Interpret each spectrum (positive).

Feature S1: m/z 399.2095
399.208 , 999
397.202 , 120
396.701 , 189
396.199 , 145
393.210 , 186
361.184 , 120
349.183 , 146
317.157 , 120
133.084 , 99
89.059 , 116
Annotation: By mass alone: 89.059 C4H9O2+. Formula: undetermined. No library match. Eluted at 209 s.

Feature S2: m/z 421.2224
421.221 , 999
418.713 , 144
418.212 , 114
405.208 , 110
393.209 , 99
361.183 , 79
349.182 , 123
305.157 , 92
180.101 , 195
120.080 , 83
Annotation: By mass alone: 120.080 C8H10N+. Formula: undetermined. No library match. Eluted at 212 s.

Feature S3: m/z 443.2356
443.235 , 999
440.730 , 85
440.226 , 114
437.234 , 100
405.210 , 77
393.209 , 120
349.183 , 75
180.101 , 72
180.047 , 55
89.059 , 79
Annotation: By mass alone: 89.059 C4H9O2+. Formula: undetermined. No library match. Eluted at 217 s.

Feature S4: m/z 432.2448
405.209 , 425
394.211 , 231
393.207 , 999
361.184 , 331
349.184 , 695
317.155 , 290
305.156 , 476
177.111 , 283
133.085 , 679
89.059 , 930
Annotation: By mass alone: 89.059 C4H9O2+. Formula: undetermined. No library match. Eluted at 217 s.

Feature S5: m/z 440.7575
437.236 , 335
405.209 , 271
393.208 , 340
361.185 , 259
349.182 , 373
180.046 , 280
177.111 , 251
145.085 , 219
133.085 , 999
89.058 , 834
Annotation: By mass alone: 89.058 C4H9O2+. Formula: undetermined. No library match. Eluted at 217 s.

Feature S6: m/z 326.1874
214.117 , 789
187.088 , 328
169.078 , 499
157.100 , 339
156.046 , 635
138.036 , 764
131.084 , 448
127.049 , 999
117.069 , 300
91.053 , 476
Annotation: By mass alone: 157.100 C12H13+, 131.084 C10H11+, 127.049 C5H7N2O2+, 117.069 C9H9+, 91.053 C7H7+. Formula: undetermined. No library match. Eluted at 220 s.

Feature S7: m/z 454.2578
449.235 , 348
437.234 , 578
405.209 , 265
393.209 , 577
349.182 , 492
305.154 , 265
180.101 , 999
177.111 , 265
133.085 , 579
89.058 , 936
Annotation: By mass alone: 133.085 C6H13O3+, 89.058 C4H9O2+. Formula: undetermined. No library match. Eluted at 221 s.

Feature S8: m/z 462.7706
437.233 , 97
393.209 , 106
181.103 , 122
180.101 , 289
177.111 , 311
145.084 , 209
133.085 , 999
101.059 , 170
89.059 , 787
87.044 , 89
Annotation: By mass alone: 89.059 C4H9O2+, 87.044 C4H7O2+. Formula: undetermined. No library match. Eluted at 221 s.

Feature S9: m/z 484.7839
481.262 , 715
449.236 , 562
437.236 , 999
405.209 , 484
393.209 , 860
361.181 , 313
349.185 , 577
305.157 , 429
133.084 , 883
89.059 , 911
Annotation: By mass alone: 89.059 C4H9O2+. Formula: undetermined. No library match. Eluted at 222 s.

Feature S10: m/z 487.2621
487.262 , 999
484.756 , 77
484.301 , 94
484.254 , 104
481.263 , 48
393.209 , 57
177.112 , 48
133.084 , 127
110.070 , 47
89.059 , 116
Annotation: By mass alone: 110.070 C5H8N3+, 89.059 C4H9O2+. Formula: undetermined. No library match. Eluted at 223 s.

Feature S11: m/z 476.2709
449.235 , 482
437.232 , 739
405.209 , 483 C20H29N4O5+ loss of H9NO3
393.208 , 785
349.181 , 420 C16H29O8+
180.101 , 521 C10H14NO2+
177.112 , 368 C9H13N4+
133.085 , 901 C6H13O3+
120.081 , 363 C8H10N+
89.059 , 999 C4H9O2+
Annotation: Ion formula probably C20H38N5O8+. This spectrum alone may not be enough to confirm it. Estimated probability 0.58. Eluted at 224 s.

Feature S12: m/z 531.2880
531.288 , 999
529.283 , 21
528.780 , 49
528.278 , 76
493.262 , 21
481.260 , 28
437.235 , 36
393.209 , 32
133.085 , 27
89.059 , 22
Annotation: By mass alone: 133.085 C6H13O3+, 89.059 C4H9O2+. Formula: undetermined. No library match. Eluted at 227 s.

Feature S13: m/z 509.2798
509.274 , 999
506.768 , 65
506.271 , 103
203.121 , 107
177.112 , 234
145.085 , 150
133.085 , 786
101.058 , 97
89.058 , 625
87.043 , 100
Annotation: By mass alone: 89.058 C4H9O2+, 87.043 C4H7O2+. Formula: undetermined. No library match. Eluted at 227 s.

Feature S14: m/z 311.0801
311.080 , 205 precursor
245.102 , 111 C12H13N4O2+ loss of H2O2S
218.023 , 93
173.058 , 68
156.076 , 999 C6H10N3O2+ (piece *Nc1cc(OC)nc(OC)n1)
156.010 , 315 C6H6NO2S+ (piece *S(=O)(=O)c1ccc(N)cc1)
155.066 , 65
154.060 , 106 C6H8N3O2+ (piece *Nc1cc(OC)nc(OC)n1)
108.043 , 391 C6H6NO+
92.048 , 211 C6H6N+ (piece *c1ccc(N)cc1)
Annotation: [M+H]+ of C12H14N4O4S, probably Sulfadimethoxine, COc1cc(NS(=O)(=O)c2ccc(N)cc2)nc(OC)n1. Class: Benzene and substituted derivatives. Estimated probability 0.79. Eluted at 228 s.
Ranked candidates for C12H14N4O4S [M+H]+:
- 79% Sulfadimethoxine, COc1cc(NS(=O)(=O)c2ccc(N)cc2)nc(OC)n1
- 9% sulphamoprine, COc1cc(OC)nc(NS(=O)(=O)c2ccc(N)cc2)n1
- 5% Sulfadoxine, COc1ncnc(NS(=O)(=O)c2ccc(N)cc2)c1OC
- 7% something else

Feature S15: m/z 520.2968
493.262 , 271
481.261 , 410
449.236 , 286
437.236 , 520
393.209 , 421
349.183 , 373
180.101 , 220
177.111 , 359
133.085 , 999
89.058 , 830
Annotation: Formula: undetermined. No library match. Eluted at 229 s.

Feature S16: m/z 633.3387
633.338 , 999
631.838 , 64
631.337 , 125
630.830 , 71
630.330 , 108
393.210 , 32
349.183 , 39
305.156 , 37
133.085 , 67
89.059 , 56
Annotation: By mass alone: 89.059 C4H9O2+. Formula: undetermined. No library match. Eluted at 231 s.

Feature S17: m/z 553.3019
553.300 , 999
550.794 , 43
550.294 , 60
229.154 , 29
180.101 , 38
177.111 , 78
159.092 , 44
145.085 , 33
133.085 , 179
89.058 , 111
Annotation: By mass alone: 89.058 C4H9O2+. Formula: undetermined. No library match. Eluted at 232 s.

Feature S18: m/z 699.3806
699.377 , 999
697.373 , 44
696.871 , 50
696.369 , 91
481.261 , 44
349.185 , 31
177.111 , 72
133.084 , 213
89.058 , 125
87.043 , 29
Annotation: By mass alone: 89.058 C4H9O2+, 87.043 C4H7O2+. Formula: undetermined. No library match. Eluted at 239 s.

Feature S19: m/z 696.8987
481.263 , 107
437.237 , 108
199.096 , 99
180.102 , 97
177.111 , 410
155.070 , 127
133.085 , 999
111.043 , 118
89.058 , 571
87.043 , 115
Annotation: By mass alone: 155.070 C8H11O3+, 89.058 C4H9O2+, 87.043 C4H7O2+. Formula: undetermined. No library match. Eluted at 239 s.

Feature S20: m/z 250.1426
250.143 , 999 precursor
232.133 , 133 C14H18NO2+ loss of H2O
222.149 , 251
204.137 , 87 C13H18NO+ loss of CH2O2
194.153 , 105 C12H20NO+ loss of C2O2
181.139 , 83
180.137 , 190 C11H18NO+ loss of C3H2O2
137.095 , 105 C9H13O+
119.083 , 80
114.054 , 83 C5H8NO2+
Annotation: Composition C14H20NO3+; not identified further. Estimated probability 0.99. Eluted at 243 s.

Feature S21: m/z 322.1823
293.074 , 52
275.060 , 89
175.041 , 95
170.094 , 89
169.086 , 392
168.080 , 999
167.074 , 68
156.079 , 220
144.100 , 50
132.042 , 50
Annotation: Formula: undetermined. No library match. Eluted at 244 s.

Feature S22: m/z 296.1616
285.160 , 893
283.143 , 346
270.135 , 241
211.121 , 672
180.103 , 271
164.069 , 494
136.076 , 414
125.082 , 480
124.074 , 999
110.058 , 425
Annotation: Formula: undetermined. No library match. Eluted at 247 s.

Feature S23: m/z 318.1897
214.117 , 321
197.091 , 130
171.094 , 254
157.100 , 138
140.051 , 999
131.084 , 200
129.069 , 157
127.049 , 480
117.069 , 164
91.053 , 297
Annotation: By mass alone: 127.049 C5H7N2O2+, 117.069 C9H9+, 91.053 C7H7+. Formula: undetermined. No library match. Eluted at 248 s.

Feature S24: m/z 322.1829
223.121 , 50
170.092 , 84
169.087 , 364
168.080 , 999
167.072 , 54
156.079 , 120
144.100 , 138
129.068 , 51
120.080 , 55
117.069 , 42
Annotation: By mass alone: 129.068 C10H9+, 120.080 C8H10N+. Candidate ion formulas, none certain: C18H28NO2S+ (79% of fragment height). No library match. Eluted at 253 s.

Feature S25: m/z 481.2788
463.265 , 999 C26H39O7+ loss of H2O
427.248 , 607
421.255 , 496 C24H37O6+ loss of C2H4O2
409.237 , 718
367.225 , 722 C24H31O3+
209.130 , 456 C16H17+
185.131 , 454 C14H17+
159.116 , 440 C12H15+
133.099 , 488
99.043 , 980 C5H7O2+
Annotation: Ion C26H41O8+, likely [M+H]+ of C26H40O8; structure open. This scan alone may not settle the call. Estimated probability 0.79. Eluted at 258 s.

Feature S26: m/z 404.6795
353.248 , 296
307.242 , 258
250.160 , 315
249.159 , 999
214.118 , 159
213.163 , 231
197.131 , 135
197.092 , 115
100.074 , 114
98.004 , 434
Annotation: Formula: undetermined. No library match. Eluted at 261 s.

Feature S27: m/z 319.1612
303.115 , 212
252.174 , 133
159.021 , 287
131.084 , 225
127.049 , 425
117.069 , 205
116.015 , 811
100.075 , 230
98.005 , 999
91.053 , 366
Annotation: By mass alone: 131.084 C10H11+, 127.049 C5H7N2O2+, 117.069 C9H9+, 91.053 C7H7+. Formula: undetermined. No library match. Eluted at 262 s.

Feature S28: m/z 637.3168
637.315 , 553 precursor
607.276 , 384
606.274 , 999
550.248 , 278
545.257 , 236 C31H37N4O3S+ loss of C2H8N2O2
493.227 , 212
448.259 , 202
349.173 , 175
228.133 , 198
98.005 , 375 C4H4NS+
Annotation: Composition C33H45N6O5S+; not identified further. Class: Carboxylic acids and derivatives. Estimated probability 0.97. Eluted at 263 s.

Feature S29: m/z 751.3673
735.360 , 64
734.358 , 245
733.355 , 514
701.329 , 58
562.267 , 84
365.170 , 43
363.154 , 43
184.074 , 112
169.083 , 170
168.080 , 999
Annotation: Neutral losses: H2O to 733.355. Candidate ion formulas, none certain: C41H50F3N4O6+ (93% of fragment height); C43H51N4O8+ (93% of fragment height). If right, neutral C41H49F3N4O6, [M+H]+. Under C41H50F3N4O6+: peaks explained: 733.355 C41H48F3N4O5+, 701.329 C40H44F3N4O4+. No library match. Eluted at 265 s.

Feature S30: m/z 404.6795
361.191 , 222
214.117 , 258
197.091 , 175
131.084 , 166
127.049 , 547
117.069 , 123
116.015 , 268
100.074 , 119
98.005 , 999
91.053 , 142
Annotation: By mass alone: 131.084 C10H11+, 127.049 C5H7N2O2+, 117.069 C9H9+, 91.053 C7H7+. Formula: undetermined. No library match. Eluted at 269 s.

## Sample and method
Source: Homo sapiens
Acquired on: maXis
Preparation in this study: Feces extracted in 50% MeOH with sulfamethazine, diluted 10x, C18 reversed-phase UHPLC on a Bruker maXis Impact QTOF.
Method: C18 RP-UHPLC, Bruker maXis Impact
Treatment: no buffer
Material: feces
Clinical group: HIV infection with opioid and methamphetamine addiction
Extract: 50% methanol
Study: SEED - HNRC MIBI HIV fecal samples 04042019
Keywords: CMI, SEED, HIV, fecal, Human
